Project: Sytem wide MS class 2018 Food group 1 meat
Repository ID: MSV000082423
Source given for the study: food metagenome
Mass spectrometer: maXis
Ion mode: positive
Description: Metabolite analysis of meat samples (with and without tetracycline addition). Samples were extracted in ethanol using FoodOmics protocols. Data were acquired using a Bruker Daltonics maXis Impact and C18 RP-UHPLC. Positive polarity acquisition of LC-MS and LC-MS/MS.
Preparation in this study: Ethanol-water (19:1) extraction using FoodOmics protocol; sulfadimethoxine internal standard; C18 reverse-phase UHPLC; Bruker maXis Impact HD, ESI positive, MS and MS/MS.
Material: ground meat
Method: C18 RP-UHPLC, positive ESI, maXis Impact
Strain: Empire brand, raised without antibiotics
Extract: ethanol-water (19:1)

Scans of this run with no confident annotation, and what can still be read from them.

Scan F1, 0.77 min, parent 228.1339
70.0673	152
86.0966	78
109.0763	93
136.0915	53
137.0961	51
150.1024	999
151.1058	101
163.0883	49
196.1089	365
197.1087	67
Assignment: Precursor loses CH4O to 196.1089. Tentative formulas, best first: C10H18N3O3+ 0.57. The first would be C10H17N3O3 as [M+H]+. Assuming C10H18N3O3+: main product ions: 196.1089 C9H14N3O2+, 150.1024 C8H12N3+, 137.0961 C9H13O+, 109.0763 C6H9N2+, 86.0966 C5H12N+. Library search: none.

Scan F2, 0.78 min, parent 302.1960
81.0703	207	C6H9+
84.0812	119	C5H10N+
102.0918	999	C5H12NO+
123.1162	536	C9H15+
124.1230	42
128.1060	179
302.1990	253	C15H28NO5+ precursor
Assignment: [M+H]+ of C15H27NO5; best candidate, uncertain: CC1(C)CC(OC(=O)CCC(=O)O)CC(C)(C)N1CCO. Estimated probability 0.65.
Candidates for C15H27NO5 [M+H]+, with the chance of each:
65% CC1(C)CC(OC(=O)CCC(=O)O)CC(C)(C)N1CCO
5% CC1(C)CC(O)CC(C)(C)N1CCOC(=O)CCC(=O)O
4% CCON1C(C)(C)CC(OC(=O)CCC(=O)O)CC1(C)C
3% CC(O)N1C(C)(C)CC(OC(=O)CCC(=O)O)CC1(C)C
23% something else

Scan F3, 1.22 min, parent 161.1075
91.0545	54	C7H7+ (C3H6N2 lost)
103.0545	50	C8H7+ (C2H6N2 lost)
115.0544	156	C9H7+ (CH6N2 lost)
116.0592	34
117.0681	171
118.0663	25
127.0535	32
128.0499	40
129.0549	20
142.0649	34
143.0727	408	C10H9N+•
144.0806	999	C10H10N+ (NH3 lost)
145.0837	106
155.0593	64
Assignment: Likely Tryptamine, NCCc1c[nH]c2ccccc12 (C10H12N2, [M+H]+). Likely class: Indoles and derivatives. Estimated probability 0.83.
Candidates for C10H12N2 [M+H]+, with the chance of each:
83% Tryptamine, NCCc1c[nH]c2ccccc12
17% something else

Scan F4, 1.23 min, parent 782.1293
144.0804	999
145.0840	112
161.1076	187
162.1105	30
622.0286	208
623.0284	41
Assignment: By mass alone: 161.1076 C10H13N2+, 144.0804 C10H10N+. No formula scored well. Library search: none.

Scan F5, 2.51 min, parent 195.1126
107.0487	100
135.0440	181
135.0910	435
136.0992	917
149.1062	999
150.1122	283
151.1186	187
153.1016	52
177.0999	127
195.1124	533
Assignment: Likely formula C10H14N2O2 ([M+H]+, ion C10H15N2O2+).

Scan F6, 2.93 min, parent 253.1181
106.0655	95	C7H8N+
135.0926	493	C8H11N2+
147.0912	321	C9H11N2+
148.1014	112
149.1068	363	C9H13N2+
161.1088	228
162.1144	82
173.1084	78	C11H13N2+ (CH4O4 lost)
175.0868	408	C10H11N2O+ (C2H6O3 lost)
176.0912	125
177.0226	154
189.1024	331	C11H13N2O+ (CH2O2 + H2O lost)
190.1063	75
193.0982	225	C10H13N2O2+ (C2H4O2 lost)
194.1056	150	C10H14N2O2+•
195.0342	83
195.1085	72
207.1133	391	C11H15N2O2+ (CH2O2 lost)
208.1207	267	C11H16N2O2+•
209.1317	68
235.1067	188
253.1184	999	C12H17N2O4+ precursor
Assignment: [M+H]+ of C12H16N2O4; best candidate, uncertain: 3-ethyl-2,5-pyrazinedipropanoic acid, CCc1nc(CCC(=O)O)cnc1CCC(=O)O. Estimated probability 0.56.
Candidates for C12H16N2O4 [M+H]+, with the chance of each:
56% 3-ethyl-2,5-pyrazinedipropanoic acid, CCc1nc(CCC(=O)O)cnc1CCC(=O)O
11% Cc1nc(CCC(=O)O)c(C)nc1CCC(=O)O
33% something else

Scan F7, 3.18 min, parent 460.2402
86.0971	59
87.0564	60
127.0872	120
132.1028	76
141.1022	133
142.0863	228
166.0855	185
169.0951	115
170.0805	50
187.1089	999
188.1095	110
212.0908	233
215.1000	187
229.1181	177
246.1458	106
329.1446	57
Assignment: By mass alone: 142.0863 C7H12NO2+, 141.1022 C7H13N2O+, 127.0872 C6H11N2O+, 86.0971 C5H12N+. No formula scored well. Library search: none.

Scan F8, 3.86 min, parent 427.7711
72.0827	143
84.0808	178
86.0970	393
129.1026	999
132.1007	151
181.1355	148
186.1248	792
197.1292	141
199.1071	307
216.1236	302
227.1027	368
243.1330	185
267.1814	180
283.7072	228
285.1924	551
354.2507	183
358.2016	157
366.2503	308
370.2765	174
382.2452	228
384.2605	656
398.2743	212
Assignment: By mass alone: 129.1026 C6H13N2O+, 86.0970 C5H12N+, 84.0808 C5H10N+. Often a marker: 86.0970 (leucine or isoleucine immonium), 84.0808 (lysine or pipecolate immonium); isomers are possible. No formula scored well. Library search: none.

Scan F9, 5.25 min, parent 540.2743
162.0227	84	C5H8NO3S+
179.0491	126
217.1600	49
233.0588	36
233.1892	999
234.1933	230
245.0588	39
308.0912	131	C10H18N3O6S+
Assignment: Likely formula C26H41N3O7S ([M+H]+, ion C26H42N3O7S+). Likely class: Carboxylic acids and derivatives. Estimated probability 0.70.

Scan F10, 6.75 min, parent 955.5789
216.0620	47
263.2341	45	C13H31N2O3+
307.2799	46
337.2743	999	C21H37O3+
338.2776	189
460.2822	148	C23H43NO6P+
461.2890	78
478.2917	894
479.2986	229
537.3153	175
538.3154	117	C25H49NO9P+
546.2607	44	C22H46NO10P2+
Assignment: Ion formula probably C46H89N2O14P2+. Likely class: Glycerophospholipids. Estimated probability 0.82.

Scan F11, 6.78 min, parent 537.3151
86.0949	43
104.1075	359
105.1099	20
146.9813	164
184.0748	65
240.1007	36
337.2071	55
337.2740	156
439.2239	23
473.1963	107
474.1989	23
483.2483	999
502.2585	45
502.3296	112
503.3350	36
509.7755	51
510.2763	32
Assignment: Ion formula C26H46N2NaO8+; adduct and structure open. This scan alone may not settle the call. Some main peaks are unassigned, so the spectrum may be mixed.

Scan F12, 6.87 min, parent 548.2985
88.0403	92	C3H6NO2+
95.0861	96	C7H11+
98.9837	184	H4O4P+
107.0871	74
120.9646	79
121.0989	61
123.1185	53
133.1014	51	C10H13+
135.1158	92
149.1324	76	C11H17+
155.0092	71
163.1460	51
173.0202	194	C3H10O6P+
184.0709	174
207.9975	280
289.2528	128	C20H33O+
339.2902	199	C21H39O3+
363.2904	999	C23H39O3+
364.2939	328
365.2973	49
376.2848	177	C23H38NO3+
545.3477	51
Assignment: Tentatively the lipid LPS 20:3 (C26H46NO9P, [M+H]+). Estimated probability 0.66.

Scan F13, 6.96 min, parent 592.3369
104.1078	209	C5H14NO+
146.9810	193	C2H5NaO4P+
195.0035	38
207.9984	55	C3H8NNaO6P+
387.2896	104	C25H39O3+
388.2883	30
409.2713	34
489.2380	119	C25H39NaO6P+
503.2118	69
507.2507	246
508.2487	73
533.2632	999	C27H43NaO7P+ (C3H9N lost)
534.2684	262
535.2710	34
592.3359	185	C30H52NNaO7P+ precursor
Assignment: Tentatively the lipid LPC 22:5 (C30H52NO7P, [M+Na]+). Estimated probability 0.54.

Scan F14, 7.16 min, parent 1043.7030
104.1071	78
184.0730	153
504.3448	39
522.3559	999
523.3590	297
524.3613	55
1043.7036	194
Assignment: Ion formula C52H105N2O14P2+; adduct and structure open. Some main peaks are unassigned, so the spectrum may be mixed.

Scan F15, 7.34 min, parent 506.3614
86.0973	199	C5H12N+
104.1077	515	C5H14NO+
105.1098	32
124.9998	484	C2H6O4P+
166.0625	45	C5H13NO3P+
181.0252	340	C5H10O5P+
184.0733	973	C5H15NO4P+
185.0757	81
240.0991	258	C8H19NO5P+
241.1042	55
503.3627	44
506.3626	999	C26H53NO6P+ precursor
Assignment: Tentatively the lipid LPC O-18:2 (C26H52NO6P, [M+H]+). Estimated probability 0.51.

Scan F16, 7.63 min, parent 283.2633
69.0712	350
79.0556	248
81.0710	417
83.0860	512	C6H11+
93.0700	632	C7H9+
95.0856	558	C7H11+
97.0658	607	C6H9O+
97.1017	695	C7H13+
107.0858	755	C8H11+
109.1008	430	C8H13+
111.0797	422	C7H11O+
111.1178	218	C8H15+
121.1013	735	C9H13+
123.1173	179	C9H15+
125.0950	245
135.1168	999	C10H15+
139.1117	448	C9H15O+
149.1321	957	C11H17+
153.1263	270
163.1470	413
177.1626	297
247.2411	260
Assignment: Likely formula C18H34O2 ([M+H]+, ion C18H35O2+). Likely class: Fatty Acyls. Estimated probability 0.86.

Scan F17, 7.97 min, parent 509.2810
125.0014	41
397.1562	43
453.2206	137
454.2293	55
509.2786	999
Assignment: Ion formula C29H43NaO4P+; adduct and structure open. This ion alone may not settle the call.

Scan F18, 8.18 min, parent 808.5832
86.0962	66	C5H12N+
146.9811	854	C2H5NaO4P+
147.9864	24
164.9903	61
184.0725	53
207.9971	24
263.2384	19
267.2683	24
443.2566	22
465.2373	63	C23H39NaO6P+
524.3148	20
531.2605	34
603.5369	307	C39H71O4+
604.5383	190
605.5428	38
625.5177	615
626.5200	302
627.5255	58
749.5094	635	C41H75NaO8P+ (C3H9N lost)
750.5131	331
751.5172	78
808.5847	999	C44H84NNaO8P+ precursor
Assignment: Likely formula C44H84NO8P ([M+Na]+, ion C44H84NNaO8P+). Likely class: Glycerophospholipids. Estimated probability 0.70.

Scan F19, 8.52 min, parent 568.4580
102.0920	49	C5H12NO+
123.1174	143	C9H15+
128.1055	20
282.2798	61	C18H36NO+
283.2849	23
310.3105	72	C20H40NO+
311.2946	273	C20H39O2+
312.3002	67
327.3363	33
328.3191	36
368.3530	999	C23H46NO2+
369.3557	258
370.3603	37
394.3675	59	C25H48NO2+
568.4598	291	C33H62NO6+ precursor
Assignment: Likely formula C33H61NO6 ([M+H]+, ion C33H62NO6+). Estimated probability 0.84.
Candidates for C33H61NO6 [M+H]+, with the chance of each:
21% CCCCCCCCCCCCCCCCCC(=O)OCCN1C(C)(C)CC(OC(=O)CCC(=O)O)CC1(C)C (in silico)
79% something else

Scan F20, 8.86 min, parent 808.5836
86.0969	51	C5H12N+
146.9816	729	C2H5NaO4P+
147.9857	19
164.9927	38	C2H7NaO5P+
184.0733	67
263.2369	19
301.2111	26
465.2395	45	C23H39NaO6P+
469.2714	20
603.5347	284
604.5384	116
605.5434	31
625.5169	610
626.5204	272
627.5226	53
749.5100	631	C41H75NaO8P+ (C3H9N lost)
750.5138	335
751.5169	78
808.5833	999	C44H84NNaO8P+ precursor
Assignment: Likely formula C44H84NO8P ([M+Na]+, ion C44H84NNaO8P+). Likely class: Glycerophospholipids. Estimated probability 0.71.

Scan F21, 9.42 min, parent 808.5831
86.0967	70	C5H12N+
123.1171	36	C9H15+
146.9823	728	C2H5NaO4P+
164.9939	39
184.0728	811
207.9969	216
263.2328	34
267.2720	47
469.2726	39	C25H42O6P+
524.3036	42
603.5331	355
604.5344	145
605.5455	59
625.5158	526
626.5210	292
627.5294	49
749.5104	703	C41H75NaO8P+ (C3H9N lost)
750.5108	279
751.5232	88	C41H77NaO8P+ (C3H7N lost)
808.5846	999	C44H84NNaO8P+ precursor
Assignment: Ion formula C44H84NNaO8P+; adduct and structure open. Likely class: Glycerophospholipids. This scan alone may not settle the call. Estimated probability 0.93.

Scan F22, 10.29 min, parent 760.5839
146.9805	46
184.0732	999	C5H15NO4P+
185.0770	70
216.9221	72
226.9488	47
284.8137	49
707.4934	119
760.5897	109	C42H83NO8P+ precursor
Assignment: Likely formula C42H82NO8P ([M+H]+, ion C42H83NO8P+). Likely class: Glycerophospholipids. This scan alone may not settle the call. Estimated probability 0.81.
